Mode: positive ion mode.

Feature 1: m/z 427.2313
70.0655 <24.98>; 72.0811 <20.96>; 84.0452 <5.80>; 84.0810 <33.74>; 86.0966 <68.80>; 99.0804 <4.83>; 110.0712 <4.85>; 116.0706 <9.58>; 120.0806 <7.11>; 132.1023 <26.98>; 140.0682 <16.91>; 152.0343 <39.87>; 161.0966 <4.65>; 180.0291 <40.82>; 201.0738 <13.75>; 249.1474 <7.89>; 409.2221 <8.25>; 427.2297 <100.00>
Neutral losses: H2O to 409.2221. Fragments with one fitting formula: 132.1023 C6H14NO2+, 120.0806 C8H10N+, 116.0706 C5H10NO2+, 110.0712 C5H8N3+, 86.0966 C5H12N+, 84.0810 C5H10N+, 84.0452 C4H6NO+, 72.0811 C4H10N+, 70.0655 C4H8N+. Eluted at 2.8 min.

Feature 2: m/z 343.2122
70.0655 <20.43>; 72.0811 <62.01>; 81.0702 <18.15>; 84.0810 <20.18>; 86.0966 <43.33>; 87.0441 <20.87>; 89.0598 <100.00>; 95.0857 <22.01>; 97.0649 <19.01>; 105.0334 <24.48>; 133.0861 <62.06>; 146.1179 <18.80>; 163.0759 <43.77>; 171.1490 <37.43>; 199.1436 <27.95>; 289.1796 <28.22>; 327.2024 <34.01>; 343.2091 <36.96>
Neutral losses: 3 H2O to 289.1796. Fragments with one fitting formula: 146.1179 C7H16NO2+, 133.0861 C6H13O3+, 97.0649 C6H9O+, 95.0857 C7H11+, 89.0598 C4H9O2+, 87.0441 C4H7O2+, 86.0966 C5H12N+, 84.0810 C5H10N+, 81.0702 C6H9+, 72.0811 C4H10N+, 70.0655 C4H8N+. Eluted at 2.8 min.

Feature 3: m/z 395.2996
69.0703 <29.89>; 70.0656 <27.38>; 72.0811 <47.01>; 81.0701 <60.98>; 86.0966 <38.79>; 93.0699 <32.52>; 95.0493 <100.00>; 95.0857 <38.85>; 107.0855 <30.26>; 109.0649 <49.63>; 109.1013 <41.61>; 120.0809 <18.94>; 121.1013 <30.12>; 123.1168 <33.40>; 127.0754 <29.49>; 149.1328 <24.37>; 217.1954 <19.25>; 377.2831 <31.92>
Fragments with one fitting formula: 149.1328 C11H17+, 123.1168 C9H15+, 121.1013 C9H13+, 120.0809 C8H10N+, 109.1013 C8H13+, 109.0649 C7H9O+, 107.0855 C8H11+, 95.0857 C7H11+, 95.0493 C6H7O+, 93.0699 C7H9+, 86.0966 C5H12N+, 81.0701 C6H9+, 72.0811 C4H10N+, 70.0656 C4H8N+, 69.0703 C5H9+. Eluted at 2.7 min.

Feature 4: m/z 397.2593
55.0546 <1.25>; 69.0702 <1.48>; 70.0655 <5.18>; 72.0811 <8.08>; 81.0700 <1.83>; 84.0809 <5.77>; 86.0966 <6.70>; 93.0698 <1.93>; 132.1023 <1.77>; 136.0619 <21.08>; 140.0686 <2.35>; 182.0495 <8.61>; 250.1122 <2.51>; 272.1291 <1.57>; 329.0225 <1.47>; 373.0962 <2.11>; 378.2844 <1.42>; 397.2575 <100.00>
Fragments with one fitting formula: 136.0619 C5H6N5+, 132.1023 C6H14NO2+, 93.0698 C7H9+, 86.0966 C5H12N+, 84.0809 C5H10N+, 81.0700 C6H9+, 72.0811 C4H10N+, 70.0655 C4H8N+, 69.0702 C5H9+, 55.0546 C4H7+. Eluted at 2.8 min.

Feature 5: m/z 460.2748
56.0500 <9.94> "C3H6N+"; 67.0547 <1.70>; 69.0702 <3.93>; 70.0656 <2.67>; 72.0810 <1.55>; 84.0808 <3.24>; 86.0967 <9.43> "C5H12N+"; 89.0598 <1.59>; 93.0700 <2.65>; 97.1013 <3.82>; 102.0549 <5.33> "C4H8NO2+"; 104.0529 <39.45> "C4H10NS+"; 107.0856 <2.52>; 125.0961 <4.19> "C8H13O+"; 133.0318 <42.07> "C5H9O2S+"; 150.0585 <100.00> "C5H12NO2S+"; 151.0616 <4.14>; 189.1118 <3.96>
Best ion formula, uncertain: C23H42NO6S+. Likely class: Carboxylic acids and derivatives. Estimated probability 0.76. Eluted at 2.8 min.

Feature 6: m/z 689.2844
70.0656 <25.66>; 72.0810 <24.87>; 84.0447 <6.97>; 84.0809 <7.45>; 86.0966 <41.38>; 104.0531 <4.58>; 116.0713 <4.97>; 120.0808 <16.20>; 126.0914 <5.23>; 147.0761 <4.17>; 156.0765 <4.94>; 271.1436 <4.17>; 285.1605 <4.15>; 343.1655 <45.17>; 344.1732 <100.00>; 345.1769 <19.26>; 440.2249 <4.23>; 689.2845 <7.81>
Fragments with one fitting formula: 120.0808 C8H10N+, 86.0966 C5H12N+, 84.0809 C5H10N+, 84.0447 C4H6NO+, 72.0810 C4H10N+, 70.0656 C4H8N+. Eluted at 2.8 min.

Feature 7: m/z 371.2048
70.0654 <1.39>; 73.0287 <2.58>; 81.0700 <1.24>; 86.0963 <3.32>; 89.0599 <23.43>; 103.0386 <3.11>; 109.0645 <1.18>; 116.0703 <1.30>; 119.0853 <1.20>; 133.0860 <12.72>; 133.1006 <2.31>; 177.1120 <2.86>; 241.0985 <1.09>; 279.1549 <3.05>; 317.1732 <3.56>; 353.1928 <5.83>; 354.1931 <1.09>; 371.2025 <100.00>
Neutral losses: 3 H2O to 317.1732. Fragments with one fitting formula: 133.1006 C10H13+, 119.0853 C9H11+, 116.0703 C5H10NO2+, 103.0386 C4H7O3+, 89.0599 C4H9O2+, 86.0963 C5H12N+, 81.0700 C6H9+, 73.0287 C3H5O2+, 70.0654 C4H8N+. Eluted at 2.8 min.

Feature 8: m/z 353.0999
59.0497 <13.10> "C3H7O+"; 70.0655 <0.88>; 81.0701 <0.75> "C6H9+"; 109.0647 <0.69> "C7H9O+"; 109.1013 <0.67> "C8H13+"; 117.0911 <7.56> "C6H13O2+"; 121.1012 <0.70> "C9H13+"; 147.1167 <0.77> "C11H15+"; 149.0960 <0.68> "C10H13O+"; 164.1072 <0.67>; 175.1331 <2.89>; 196.0965 <3.05>; 237.1487 <0.66>; 267.1023 <0.71> "C17H15O3+ loss of CH3NaO3"; 309.2265 <3.29>; 317.1750 <0.70>; 336.2546 <2.80>; 353.1002 <100.00> "C18H18NaO6+ (precursor)"
Best ion formula, uncertain: C18H18NaO6+. Estimated probability 0.59. Eluted at 2.9 min.

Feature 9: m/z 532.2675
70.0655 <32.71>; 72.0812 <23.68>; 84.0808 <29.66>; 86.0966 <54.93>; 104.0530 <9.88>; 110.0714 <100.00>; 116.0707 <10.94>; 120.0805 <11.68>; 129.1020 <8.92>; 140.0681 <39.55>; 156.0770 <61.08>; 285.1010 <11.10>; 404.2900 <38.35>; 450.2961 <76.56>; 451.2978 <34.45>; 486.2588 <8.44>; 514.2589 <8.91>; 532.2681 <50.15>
Fragments with one fitting formula: 120.0805 C8H10N+, 116.0707 C5H10NO2+, 86.0966 C5H12N+, 84.0808 C5H10N+, 72.0812 C4H10N+, 70.0655 C4H8N+. Formula candidates: C24H42N3O8S+ (score 0.24, explains 85%). Eluted at 2.9 min.

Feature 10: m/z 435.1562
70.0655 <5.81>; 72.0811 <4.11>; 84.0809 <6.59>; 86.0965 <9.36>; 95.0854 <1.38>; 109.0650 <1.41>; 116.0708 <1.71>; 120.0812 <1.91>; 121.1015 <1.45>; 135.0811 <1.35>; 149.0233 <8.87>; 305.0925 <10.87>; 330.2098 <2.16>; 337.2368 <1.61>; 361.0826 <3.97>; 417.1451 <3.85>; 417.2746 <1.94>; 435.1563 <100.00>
Neutral losses: H2O to 417.1451. Fragments with one fitting formula: 135.0811 C9H11O+, 121.1015 C9H13+, 120.0812 C8H10N+, 116.0708 C5H10NO2+, 109.0650 C7H9O+, 95.0854 C7H11+, 86.0965 C5H12N+, 84.0809 C5H10N+, 72.0811 C4H10N+, 70.0655 C4H8N+. Formula candidates: C24H23N2O6+ (score 0.46, explains 85%). Eluted at 2.7 min.

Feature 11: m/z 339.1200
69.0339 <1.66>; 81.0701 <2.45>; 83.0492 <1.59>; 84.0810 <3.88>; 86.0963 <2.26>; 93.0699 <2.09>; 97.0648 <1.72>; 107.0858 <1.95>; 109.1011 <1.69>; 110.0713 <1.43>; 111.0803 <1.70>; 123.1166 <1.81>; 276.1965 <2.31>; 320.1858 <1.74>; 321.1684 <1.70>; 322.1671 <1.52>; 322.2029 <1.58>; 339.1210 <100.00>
Fragments with one fitting formula: 123.1166 C9H15+, 110.0713 C5H8N3+, 109.1011 C8H13+, 107.0858 C8H11+, 97.0648 C6H9O+, 93.0699 C7H9+, 86.0963 C5H12N+, 84.0810 C5H10N+, 83.0492 C5H7O+, 81.0701 C6H9+, 69.0339 C4H5O+. Eluted at 2.8 min.

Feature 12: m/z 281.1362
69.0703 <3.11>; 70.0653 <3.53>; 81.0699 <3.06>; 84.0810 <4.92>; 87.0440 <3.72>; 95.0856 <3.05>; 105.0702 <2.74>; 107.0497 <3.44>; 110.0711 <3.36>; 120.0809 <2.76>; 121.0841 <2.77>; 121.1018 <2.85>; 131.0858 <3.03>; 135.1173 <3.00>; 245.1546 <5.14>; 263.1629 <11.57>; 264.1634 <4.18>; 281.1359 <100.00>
Fragments with one fitting formula: 135.1173 C10H15+, 131.0858 C10H11+, 121.1018 C9H13+, 120.0809 C8H10N+, 110.0711 C5H8N3+, 105.0702 C8H9+, 95.0856 C7H11+, 87.0440 C4H7O2+, 84.0810 C5H10N+, 81.0699 C6H9+, 70.0653 C4H8N+, 69.0703 C5H9+. Eluted at 2.8 min.

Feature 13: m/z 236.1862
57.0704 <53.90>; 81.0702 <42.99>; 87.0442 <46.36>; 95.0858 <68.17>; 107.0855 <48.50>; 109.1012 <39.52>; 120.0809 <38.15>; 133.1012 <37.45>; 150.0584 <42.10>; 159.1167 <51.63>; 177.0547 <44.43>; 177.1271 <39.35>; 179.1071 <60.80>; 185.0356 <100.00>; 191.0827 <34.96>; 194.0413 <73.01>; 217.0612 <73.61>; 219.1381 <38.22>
Fragments with one fitting formula: 57.0704 C4H9+. Eluted at 2.9 min.

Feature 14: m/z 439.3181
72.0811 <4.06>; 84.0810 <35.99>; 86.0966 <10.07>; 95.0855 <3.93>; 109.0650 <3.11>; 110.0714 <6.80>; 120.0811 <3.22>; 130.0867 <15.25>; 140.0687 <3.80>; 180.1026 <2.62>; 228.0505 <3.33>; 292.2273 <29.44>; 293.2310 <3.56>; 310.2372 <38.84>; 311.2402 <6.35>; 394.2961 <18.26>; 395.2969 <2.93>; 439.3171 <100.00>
Neutral losses: CH3NO to 394.2961. Fragments with one fitting formula: 130.0867 C6H12NO2+, 120.0811 C8H10N+, 110.0714 C5H8N3+, 109.0650 C7H9O+, 95.0855 C7H11+, 86.0966 C5H12N+, 84.0810 C5H10N+, 72.0811 C4H10N+. Formula candidates: C24H43N2O5+ (score 0.16, explains 75%). Eluted at 2.9 min.

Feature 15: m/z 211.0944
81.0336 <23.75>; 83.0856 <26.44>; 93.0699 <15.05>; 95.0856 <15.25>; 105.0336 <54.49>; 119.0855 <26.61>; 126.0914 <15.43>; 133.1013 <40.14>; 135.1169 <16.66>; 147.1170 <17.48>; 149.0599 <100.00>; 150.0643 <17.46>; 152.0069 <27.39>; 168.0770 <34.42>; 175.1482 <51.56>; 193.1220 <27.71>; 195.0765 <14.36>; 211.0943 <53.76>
Composition C9H16NaO4+; not identified further. This ion alone may not settle the call. Eluted at 2.8 min.

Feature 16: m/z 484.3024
70.0654 <6.12> "C4H8N+"; 72.0811 <1.88>; 83.0604 <4.18> "C4H7N2+"; 84.0809 <7.79> "C5H10N+"; 86.0967 <9.58> "C5H12N+"; 95.0605 <8.04> "C5H7N2+"; 110.0714 <63.67> "C5H8N3+"; 112.0870 <2.66> "C5H10N3+"; 116.0706 <4.99> "C5H10NO2+"; 125.0959 <1.89>; 140.0683 <25.93>; 156.0770 <51.90> "C6H10N3O2+"; 312.1928 <2.01>; 384.2157 <5.76> "C23H30NO4+"; 438.2972 <13.68> "C23H40N3O5+ loss of CH2O2"; 439.2972 <2.46>; 466.2864 <4.41>; 484.3019 <100.00> "C24H42N3O7+ (precursor)"
Best ion formula, uncertain: C24H42N3O7+. This ion alone may not settle the call. Estimated probability 0.72. Eluted at 2.9 min.

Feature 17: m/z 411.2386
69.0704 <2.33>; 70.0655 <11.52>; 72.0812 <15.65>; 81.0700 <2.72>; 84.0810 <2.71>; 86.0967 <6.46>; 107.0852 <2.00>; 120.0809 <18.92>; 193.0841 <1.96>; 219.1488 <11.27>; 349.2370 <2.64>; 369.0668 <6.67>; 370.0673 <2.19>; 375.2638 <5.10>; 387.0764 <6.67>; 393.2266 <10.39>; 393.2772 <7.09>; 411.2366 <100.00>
Fragments with one fitting formula: 120.0809 C8H10N+, 107.0852 C8H11+, 86.0967 C5H12N+, 84.0810 C5H10N+, 81.0700 C6H9+, 72.0812 C4H10N+, 70.0655 C4H8N+, 69.0704 C5H9+. Eluted at 2.9 min.

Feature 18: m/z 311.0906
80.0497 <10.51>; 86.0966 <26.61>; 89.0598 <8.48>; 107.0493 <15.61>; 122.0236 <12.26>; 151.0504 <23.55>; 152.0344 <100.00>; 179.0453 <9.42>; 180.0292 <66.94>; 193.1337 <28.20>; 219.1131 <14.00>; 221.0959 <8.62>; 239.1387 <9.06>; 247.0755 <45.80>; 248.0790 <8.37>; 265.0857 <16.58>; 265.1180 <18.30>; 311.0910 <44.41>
Likely calcium adduct ion: CaC12H19N2O5+. Estimated probability 0.54. Eluted at 2.7 min.

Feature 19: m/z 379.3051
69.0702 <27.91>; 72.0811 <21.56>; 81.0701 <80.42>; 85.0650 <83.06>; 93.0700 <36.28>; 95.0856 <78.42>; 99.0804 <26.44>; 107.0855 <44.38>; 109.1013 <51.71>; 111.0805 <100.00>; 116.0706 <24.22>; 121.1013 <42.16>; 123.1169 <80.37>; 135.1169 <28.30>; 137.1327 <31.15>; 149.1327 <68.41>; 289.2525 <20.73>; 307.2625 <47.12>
Fragments with one fitting formula: 149.1327 C11H17+, 137.1327 C10H17+, 135.1169 C10H15+, 123.1169 C9H15+, 121.1013 C9H13+, 116.0706 C5H10NO2+, 111.0805 C7H11O+, 109.1013 C8H13+, 107.0855 C8H11+, 95.0856 C7H11+, 93.0700 C7H9+, 85.0650 C5H9O+, 81.0701 C6H9+, 72.0811 C4H10N+, 69.0702 C5H9+. Eluted at 2.9 min.

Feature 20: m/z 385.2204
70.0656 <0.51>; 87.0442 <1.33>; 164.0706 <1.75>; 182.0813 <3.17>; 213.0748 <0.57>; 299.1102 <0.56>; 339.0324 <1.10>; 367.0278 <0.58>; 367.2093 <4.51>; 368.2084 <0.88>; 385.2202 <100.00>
Neutral losses: H2O to 367.2093. Fragments with one fitting formula: 87.0442 C4H7O2+, 70.0656 C4H8N+. Eluted at 2.9 min.

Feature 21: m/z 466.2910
69.0702 <1.95>; 70.0655 <1.82>; 84.0809 <4.46> "C5H10N+"; 86.0967 <6.22> "C5H12N+"; 95.0604 <5.69> "C5H7N2+"; 95.0856 <1.96>; 97.1013 <1.69>; 110.0714 <76.81> "C5H8N3+"; 111.0748 <3.50>; 125.0960 <3.76>; 140.0684 <1.74>; 156.0770 <100.00> "C6H10N3O2+"; 157.0801 <5.69>; 340.0408 <10.22>; 367.0273 <4.37>; 385.0374 <4.56>; 448.2796 <1.83>; 466.2919 <61.67> "C24H40N3O6+ (precursor)"
Likely formula C24H39N3O6 ([M+H]+, ion C24H40N3O6+). Likely class: Carboxylic acids and derivatives. Estimated probability 0.77. Eluted at 2.9 min.

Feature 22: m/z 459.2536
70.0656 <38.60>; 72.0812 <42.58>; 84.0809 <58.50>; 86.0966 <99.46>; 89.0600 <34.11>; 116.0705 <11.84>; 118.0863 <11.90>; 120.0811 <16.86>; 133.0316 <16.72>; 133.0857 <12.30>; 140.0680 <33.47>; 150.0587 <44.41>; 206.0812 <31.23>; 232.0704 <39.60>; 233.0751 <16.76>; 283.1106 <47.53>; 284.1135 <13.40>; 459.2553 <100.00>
Fragments with one fitting formula: 120.0811 C8H10N+, 118.0863 C5H12NO2+, 116.0705 C5H10NO2+, 89.0600 C4H9O2+, 86.0966 C5H12N+, 84.0809 C5H10N+, 72.0812 C4H10N+, 70.0656 C4H8N+. Eluted at 2.7 min.

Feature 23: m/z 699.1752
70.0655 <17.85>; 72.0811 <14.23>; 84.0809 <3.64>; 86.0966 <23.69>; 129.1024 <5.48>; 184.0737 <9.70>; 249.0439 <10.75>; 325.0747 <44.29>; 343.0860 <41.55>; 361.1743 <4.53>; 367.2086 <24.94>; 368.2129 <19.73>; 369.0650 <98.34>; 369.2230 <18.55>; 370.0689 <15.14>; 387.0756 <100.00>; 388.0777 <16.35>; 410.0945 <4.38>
Fragments with one fitting formula: 129.1024 C6H13N2O+, 86.0966 C5H12N+, 72.0811 C4H10N+, 70.0655 C4H8N+. Formula candidates: C38H32KN2O9+ (score 0.09, explains 100%). Eluted at 2.9 min.

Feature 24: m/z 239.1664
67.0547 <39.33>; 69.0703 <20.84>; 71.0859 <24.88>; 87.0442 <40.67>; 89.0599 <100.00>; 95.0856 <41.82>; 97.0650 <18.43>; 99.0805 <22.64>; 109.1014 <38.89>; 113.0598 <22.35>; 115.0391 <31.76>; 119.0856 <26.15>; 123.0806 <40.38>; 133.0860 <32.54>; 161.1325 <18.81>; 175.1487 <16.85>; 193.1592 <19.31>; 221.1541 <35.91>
Fragments with one fitting formula: 161.1325 C12H17+, 71.0859 C5H11+, 69.0703 C5H9+, 67.0547 C5H7+. Eluted at 2.9 min.

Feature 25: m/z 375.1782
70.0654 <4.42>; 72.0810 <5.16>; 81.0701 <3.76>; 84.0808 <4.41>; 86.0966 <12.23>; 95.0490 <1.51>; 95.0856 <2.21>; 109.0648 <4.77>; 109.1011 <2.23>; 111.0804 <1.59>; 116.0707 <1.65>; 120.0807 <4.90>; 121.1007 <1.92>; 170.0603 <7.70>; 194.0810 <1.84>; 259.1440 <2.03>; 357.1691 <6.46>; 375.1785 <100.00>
Neutral losses: H2O to 357.1691. Fragments with one fitting formula: 121.1007 C9H13+, 120.0807 C8H10N+, 116.0707 C5H10NO2+, 109.1011 C8H13+, 95.0856 C7H11+, 86.0966 C5H12N+, 84.0808 C5H10N+, 81.0701 C6H9+, 72.0810 C4H10N+, 70.0654 C4H8N+. Eluted at 2.8 min.

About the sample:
Source: Mus musculus
MS platform: Q Exactive
Study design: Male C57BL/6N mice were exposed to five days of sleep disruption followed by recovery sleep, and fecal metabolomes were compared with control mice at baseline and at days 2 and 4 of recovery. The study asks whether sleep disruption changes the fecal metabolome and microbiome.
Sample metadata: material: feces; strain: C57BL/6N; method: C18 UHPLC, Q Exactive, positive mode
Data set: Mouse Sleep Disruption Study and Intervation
